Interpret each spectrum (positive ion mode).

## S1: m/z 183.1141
86.097/10 [C5H12N+ loss of C4H3NO2]  98.097/5 [C6H12N+ loss of C3H3NO2]  99.056/6 [C4H7N2O+ loss of C5H8O]  112.063/11  115.055/6  127.124/37 [C7H15N2+ loss of C2O2]  155.118/100 [C8H15N2O+ loss of CO]  156.122/10  183.113/26 [C9H15N2O2+ (precursor)]
ID: C9H15N2O2+; most likely C9H14N2O2 as [M+H]+. No structure assigned. (p = 0.78). RT = 206 s.
Possible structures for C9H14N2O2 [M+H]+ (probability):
  Cyclo(dehydroala-Leu), C=C1NC(=O)C(CC(C)C)NC1=O (0.25)
  Brevibactin B, CC=C1NC(=O)C(C(C)C)NC1=O (0.04)
  not listed (0.71)

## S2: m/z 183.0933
70.065/7  115.055/18 [C9H7+ loss of C3H4N2]  138.129/12  142.065/5 [C10H8N+ loss of C2H3N]  155.155/6  168.070/5  183.092/100 [C12H11N2+ (precursor)]
ID: [M+H]+ of C12H10N2; best candidate, uncertain: Harman, Cc1nccc2c1[nH]c1ccccc12. Likely class: Harmala alkaloids. (p = 0.68). RT = 219 s.
Possible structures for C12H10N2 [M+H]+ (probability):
  Harman, Cc1nccc2c1[nH]c1ccccc12 (0.68)
  not listed (0.32)

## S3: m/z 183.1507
70.066/42 [C4H8N+ loss of C6H11NO]  115.055/71  138.129/66 [C9H16N+ loss of CH3NO]  142.066/18  155.154/27 [C9H19N2+ loss of CO]  168.070/17  183.150/100 [C10H19N2O+ (precursor)]
ID: Tentative composition C10H19N2O+. (p = 0.78). RT = 222 s

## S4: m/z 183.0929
91.055/5 [C7H7+ loss of C5H4N2]  115.055/20 [C9H7+ loss of C3H4N2]  142.043/2  142.065/4 [C10H8N+ loss of C2H3N]  168.068/4  183.092/100 [C12H11N2+ (precursor)]
ID: Likely Harman, Cc1nccc2c1[nH]c1ccccc12 (C12H10N2, [M+H]+). Likely class: Harmala alkaloids. (p = 0.89). RT = 234 s.
Possible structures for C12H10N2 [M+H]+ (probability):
  Harman, Cc1nccc2c1[nH]c1ccccc12 (0.89)
  not listed (0.11)

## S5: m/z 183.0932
91.056/4 [C7H7+ loss of C5H4N2]  115.055/23 [C9H7+ loss of C3H4N2]  142.042/2  142.066/4 [C10H8N+ loss of C2H3N]  151.048/3  160.052/2  168.068/4  183.092/100 [C12H11N2+ (precursor)]
ID: Likely Harman, Cc1nccc2c1[nH]c1ccccc12 (C12H10N2, [M+H]+). Likely class: Harmala alkaloids. (p = 0.88). RT = 237 s.
Possible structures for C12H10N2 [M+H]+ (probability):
  Harman, Cc1nccc2c1[nH]c1ccccc12 (0.88)
  not listed (0.12)

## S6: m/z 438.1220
104.026/6  110.025/6 [C5H4NO2+]  115.087/24 [C5H11N2O+]  139.039/9 [C7H7O3+]  143.082/13 [C6H11N2O2+]  152.071/11 [C8H10NO2+]  278.035/13 [C11H14Cl2NO3+ loss of C6H12N2O3]  296.046/100 [C11H16Cl2NO4+ loss of C6H10N2O2]  297.050/9  298.042/29 [C14H14Cl2NO2+ loss of C3H12N2O4]  306.030/7 [C12H14Cl2NO4+ loss of C5H12N2O2]  367.081/24 [C14H21Cl2N2O5+ loss of C3H5NO]  369.077/6  438.120/48 [C17H26Cl2N3O6+ (precursor)]
ID: [M+H]+ of C17H25Cl2N3O6; a weak lead is Bactobolin D, CC(N)C(=O)NC(C)C(=O)NC1C2CC(O)CC(O)=C2C(=O)OC1(C)C(Cl)Cl or something close to it. (p = 0.62). RT = 259 s.
Possible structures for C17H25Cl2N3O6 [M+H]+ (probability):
  Bactobolin D, CC(N)C(=O)NC(C)C(=O)NC1C2CC(O)CC(O)=C2C(=O)OC1(C)C(Cl)Cl (0.62)
  not listed (0.38)

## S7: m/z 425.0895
86.060/22 [C4H8NO+]  104.027/8 [C4H7ClN+]  114.056/28 [C5H8NO2+]  240.043/6 [C11H11ClNO3+ loss of C5H12ClNO4]  276.017/8  294.029/19 [C11H14Cl2NO4+ loss of C5H9NO3]  296.026/5 [C14H12Cl2NO2+ loss of C2H11NO5]  312.040/100 [C11H16Cl2NO5+ loss of C5H7NO2]  313.044/10  314.037/30 [C14H14Cl2NO3+ loss of C2H9NO4]  383.077/7 [C14H21Cl2N2O6+ loss of C2H2O]  407.077/16 [C16H21Cl2N2O6+ loss of H2O]  425.087/21 [C16H23Cl2N2O7+ (precursor)]
ID: [M+H]+ of C16H22Cl2N2O7; best candidate, uncertain: CC(=O)NC(C)C(=O)NC1C2C(=C(O)CC(O)C2O)C(=O)OC1(C)C(Cl)Cl. (p = 0.57). RT = 271 s.
Possible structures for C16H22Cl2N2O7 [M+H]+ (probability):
  CC(=O)NC(C)C(=O)NC1C2C(=C(O)CC(O)C2O)C(=O)OC1(C)C(Cl)Cl (0.57)
  not listed (0.43)

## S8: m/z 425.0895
86.060/28 [C4H8NO+]  104.027/11 [C4H7ClN+]  114.055/34 [C5H8NO2+]  240.042/5 [C11H11ClNO3+ loss of C5H12ClNO4]  276.019/10 [C11H12Cl2NO3+ loss of C5H11NO4]  294.029/27 [C11H14Cl2NO4+ loss of C5H9NO3]  296.030/7  312.040/100 [C11H16Cl2NO5+ loss of C5H7NO2]  313.043/13  314.037/30 [C14H14Cl2NO3+ loss of C2H9NO4]  383.077/9 [C14H21Cl2N2O6+ loss of C2H2O]  407.078/23 [C16H21Cl2N2O6+ loss of H2O]  409.073/5  425.087/29 [C16H23Cl2N2O7+ (precursor)]
ID: [M+H]+ of C16H22Cl2N2O7; best candidate, uncertain: CC(=O)NC(C)C(=O)NC1C2C(=C(O)CC(O)C2O)C(=O)OC1(C)C(Cl)Cl. (p = 0.57). RT = 272 s.
Possible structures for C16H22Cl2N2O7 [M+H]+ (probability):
  CC(=O)NC(C)C(=O)NC1C2C(=C(O)CC(O)C2O)C(=O)OC1(C)C(Cl)Cl (0.57)
  not listed (0.43)

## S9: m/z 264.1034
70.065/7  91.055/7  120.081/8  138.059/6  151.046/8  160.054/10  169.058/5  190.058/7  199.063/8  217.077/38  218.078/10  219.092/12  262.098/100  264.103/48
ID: By mass alone: 91.055 C7H7+, 70.065 C4H8N+. RT = 274 s

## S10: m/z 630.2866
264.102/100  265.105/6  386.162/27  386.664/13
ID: No confident match or formula. RT = 277 s

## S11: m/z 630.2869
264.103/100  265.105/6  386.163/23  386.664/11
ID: Unassigned. RT = 279 s

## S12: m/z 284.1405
130.065/100 [C9H8N+ loss of C7H10N2O2]  131.068/10  132.079/5  170.060/7 [C11H8NO+ loss of C5H10N2O]  267.113/6 [C16H15N2O2+ loss of NH3]  284.141/23 [C16H18N3O2+ (precursor)]
ID: Likely cyclo(L-Trp-L-Pro), O=C1NC(Cc2c[nH]c3ccccc23)C(=O)N2CCCC12 or a close isomer (C16H17N3O2, [M+H]+). (p = 0.78). RT = 285 s.
Possible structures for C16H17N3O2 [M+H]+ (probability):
  cyclo(L-Trp-L-Pro), O=C1NC(Cc2c[nH]c3ccccc23)C(=O)N2CCCC12 (0.78)
  not listed (0.22)

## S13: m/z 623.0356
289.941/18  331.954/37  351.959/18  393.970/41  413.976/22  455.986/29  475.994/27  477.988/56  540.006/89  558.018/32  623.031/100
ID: Ranked ion formulas (unconfirmed): C21H19O22+ (score 0.16, explains 100%). RT = 320 s

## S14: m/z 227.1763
69.070/5 [C5H9+ loss of C7H14N2O2]  86.097/74 [C5H12N+ loss of C7H11NO2]  87.099/4  98.097/5 [C6H12N+ loss of C6H11NO2]  114.092/17 [C6H12NO+ loss of C6H11NO]  154.159/16 [C10H20N+ loss of C2H3NO2]  182.155/18 [C11H20NO+ loss of CH3NO]  199.181/21 [C11H23N2O+ loss of CO]  227.175/100 [C12H23N2O2+ (precursor)]
ID: [M+H]+ of C12H22N2O2; a weak lead is Cyclo(L-leucyl-leucyl), CC(C)CC1NC(=O)C(CC(C)C)NC1=O or something close to it. Likely class: Carboxylic acids and derivatives. (p = 0.52). RT = 333 s.
Possible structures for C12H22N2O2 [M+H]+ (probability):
  Cyclo(L-leucyl-leucyl), CC(C)CC1NC(=O)C(CC(C)C)NC1=O (0.52)
  Cyclo-(Leu-Ile), CCC(C)C1N=C(O)C(CC(C)C)N=C1O (0.04)
  not listed (0.44)

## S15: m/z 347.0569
148.040/30 [C8H6NO2+ loss of C6H11Cl2NO2]  149.047/35 [C5H10ClN2O+ loss of C9H7ClO3]  150.055/53 [C8H8NO2+ loss of C6H9Cl2NO2]  175.063/32 [C7H12ClN2O+ loss of C7H5ClO3]  176.047/76 [C7H11ClNO2+ loss of C7H6ClNO2]  195.021/12 [C10H8ClO2+ loss of C4H9ClN2O2]  222.032/12 [C11H9ClNO2+ loss of C3H8ClNO2]  223.016/12 [C11H8ClO3+ loss of C3H9ClN2O]  258.992/29 [C11H9Cl2O3+ loss of C3H8N2O]  260.989/12  276.019/100 [C11H12Cl2NO3+ loss of C3H5NO]  278.016/49  286.003/13 [C12H10Cl2NO3+ loss of C2H7NO]  347.056/83 [C14H17Cl2N2O4+ (precursor)]
ID: C14H17Cl2N2O4+; most likely C14H16Cl2N2O4 as [M+H]+. No structure assigned. (p = 0.78). RT = 337 s.
Possible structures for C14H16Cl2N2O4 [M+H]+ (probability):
  CC(N)C(=O)NC1c2cccc(O)c2C(=O)OC1(C)C(Cl)Cl (0.23)
  not listed (0.77)

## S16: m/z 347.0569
148.040/31 [C8H6NO2+ loss of C6H11Cl2NO2]  149.047/30 [C5H10ClN2O+ loss of C9H7ClO3]  150.055/48 [C8H8NO2+ loss of C6H9Cl2NO2]  175.064/37 [C7H12ClN2O+ loss of C7H5ClO3]  176.047/77 [C7H11ClNO2+ loss of C7H6ClNO2]  195.021/13 [C10H8ClO2+ loss of C4H9ClN2O2]  222.032/11 [C11H9ClNO2+ loss of C3H8ClNO2]  223.016/14 [C11H8ClO3+ loss of C3H9ClN2O]  258.993/30 [C11H9Cl2O3+ loss of C3H8N2O]  260.990/16  276.019/100 [C11H12Cl2NO3+ loss of C3H5NO]  277.023/11  278.016/44  347.056/77 [C14H17Cl2N2O4+ (precursor)]
ID: C14H17Cl2N2O4+; most likely C14H16Cl2N2O4 as [M+H]+. No structure assigned. (p = 0.78). RT = 339 s.
Possible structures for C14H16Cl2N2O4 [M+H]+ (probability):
  CC(N)C(=O)NC1c2cccc(O)c2C(=O)OC1(C)C(Cl)Cl (0.23)
  not listed (0.77)

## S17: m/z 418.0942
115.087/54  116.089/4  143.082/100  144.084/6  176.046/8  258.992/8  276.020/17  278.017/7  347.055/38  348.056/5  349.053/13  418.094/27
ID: Ranked ion formulas (unconfirmed): C16H16N7O5S+ (score 0.11, explains 96%). By mass alone: 115.087 C5H11N2O+. RT = 347 s

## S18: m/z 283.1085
128.049/54 [C9H6N+ loss of C7H9NO3]  129.053/5  146.060/100 [C9H8NO+ loss of C7H7NO2]  147.063/10
ID: C16H15N2O3+; most likely C16H14N2O3 as [M+H]+. No structure assigned. (p = 0.87). RT = 446 s

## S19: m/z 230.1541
130.065/3 [C9H8N+ loss of C6H12O]  144.081/10 [C10H10N+ loss of C5H10O]  145.087/2  173.084/56  174.088/6  186.092/4 [C12H12NO+ loss of C3H8]  230.154/100 [C15H20NO+ (precursor)]
ID: [M+H]+ of C15H19NO; best candidate, uncertain: 3-Methyl-2-pentyl-1H-quinolin-4-one, CCCCCc1[nH]c2ccccc2c(=O)c1C. Likely class: Quinolines and derivatives. (p = 0.62). RT = 463 s.
Possible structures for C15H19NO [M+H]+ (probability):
  3-Methyl-2-pentyl-1H-quinolin-4-one, CCCCCc1[nH]c2ccccc2c(=O)c1C (0.62)
  1-Methyl-2-pentyl-4(1H)-quinolinone, CCCCCc1cc(=O)c2ccccc2n1C (0.04)
  2-methyl-3-pentyl-1H-quinolin-4-one, CCCCCc1c(C)[nH]c2ccccc2c1=O (0.04)
  not listed (0.30)

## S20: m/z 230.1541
130.065/3 [C9H8N+ loss of C6H12O]  144.081/13 [C10H10N+ loss of C5H10O]  145.087/3  172.076/3 [C11H10NO+ loss of C4H10]  173.083/61  174.087/8  186.092/4 [C12H12NO+ loss of C3H8]  230.154/100 [C15H20NO+ (precursor)]
ID: [M+H]+ of C15H19NO; best candidate, uncertain: 3-Methyl-2-pentyl-1H-quinolin-4-one, CCCCCc1[nH]c2ccccc2c(=O)c1C. (p = 0.62). RT = 464 s.
Possible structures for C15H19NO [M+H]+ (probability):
  3-Methyl-2-pentyl-1H-quinolin-4-one, CCCCCc1[nH]c2ccccc2c(=O)c1C (0.62)
  1-Methyl-2-pentyl-4(1H)-quinolinone, CCCCCc1cc(=O)c2ccccc2n1C (0.04)
  2-methyl-3-pentyl-1H-quinolin-4-one, CCCCCc1c(C)[nH]c2ccccc2c1=O (0.04)
  not listed (0.30)

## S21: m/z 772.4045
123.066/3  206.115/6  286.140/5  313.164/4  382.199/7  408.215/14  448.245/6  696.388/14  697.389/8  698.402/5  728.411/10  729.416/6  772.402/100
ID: Mass differences fit CO2 to 728.411, C2H2O3 to 698.402. RT = 503 s

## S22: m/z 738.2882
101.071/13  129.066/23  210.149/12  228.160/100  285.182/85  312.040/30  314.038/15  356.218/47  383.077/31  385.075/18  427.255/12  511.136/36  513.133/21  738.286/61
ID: Ranked ion formulas (unconfirmed): C37H44N3O13+ (score 0.24, explains 93%). By mass alone: 101.071 C4H9N2O+. RT = 511 s

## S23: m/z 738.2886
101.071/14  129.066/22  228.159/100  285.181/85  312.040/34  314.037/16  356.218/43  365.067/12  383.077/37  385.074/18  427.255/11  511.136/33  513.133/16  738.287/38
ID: Ranked ion formulas (unconfirmed): C38H48N3O8S2+ (score 0.28, explains 100%). By mass alone: 101.071 C4H9N2O+. RT = 514 s

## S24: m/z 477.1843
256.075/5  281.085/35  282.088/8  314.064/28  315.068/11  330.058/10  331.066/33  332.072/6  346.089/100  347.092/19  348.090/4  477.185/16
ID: Ranked ion formulas (unconfirmed): C18H29N4O11+ (score 0.15, explains 100%). RT = 518 s

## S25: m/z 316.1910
172.076/11 [C11H10NO+ loss of C8H16O2]  173.083/24  174.092/9 [C11H12NO+ loss of C8H14O2]  184.077/15 [C12H10NO+ loss of C7H16O2]  188.071/25 [C11H10NO2+ loss of C8H16O]  189.078/14  200.072/10 [C12H10NO2+ loss of C7H16O]  202.087/14 [C12H12NO2+ loss of C7H14O]  270.187/16 [C18H24NO+ loss of CH2O2]  296.202/36  297.204/14  298.181/13 [C19H24NO2+ loss of H2O]  314.212/15  316.191/100 [C19H26NO3+ (precursor)]
ID: C19H26NO3+; most likely C19H25NO3 as [M+H]+. No structure assigned. Likely class: Quinolines and derivatives. (p = 0.90). RT = 519 s

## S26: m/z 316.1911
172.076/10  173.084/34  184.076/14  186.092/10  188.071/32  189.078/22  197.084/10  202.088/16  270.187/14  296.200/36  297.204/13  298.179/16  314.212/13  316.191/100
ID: Mass differences fit H2O to 298.179, CH2O2 to 270.187. RT = 520 s

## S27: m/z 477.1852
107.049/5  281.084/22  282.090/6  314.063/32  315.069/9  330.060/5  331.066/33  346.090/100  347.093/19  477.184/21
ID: Ranked ion formulas (unconfirmed): C18H29N4O11+ (score 0.13, explains 100%). RT = 520 s

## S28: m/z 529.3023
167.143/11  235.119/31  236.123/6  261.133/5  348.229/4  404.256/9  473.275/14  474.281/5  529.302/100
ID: Ranked ion formulas (unconfirmed): C27H45O10+ (score 0.17, explains 100%). RT = 523 s

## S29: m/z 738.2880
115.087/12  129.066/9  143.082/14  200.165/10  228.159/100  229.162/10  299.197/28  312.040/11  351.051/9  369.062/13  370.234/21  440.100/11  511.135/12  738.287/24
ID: By mass alone: 115.087 C5H11N2O+. RT = 525 s

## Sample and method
Species: Burkholderia
MS platform: impact
Preparation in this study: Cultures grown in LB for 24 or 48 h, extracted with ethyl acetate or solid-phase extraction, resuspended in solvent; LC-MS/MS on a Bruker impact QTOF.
Medium: LB
Strain: Burkholderia multivorans CF-1
Extract: ethyl acetate
Time: 24 h
Title: Burkholderia trimethoprim LB
Tags: Burkholderia, Trimethoprim
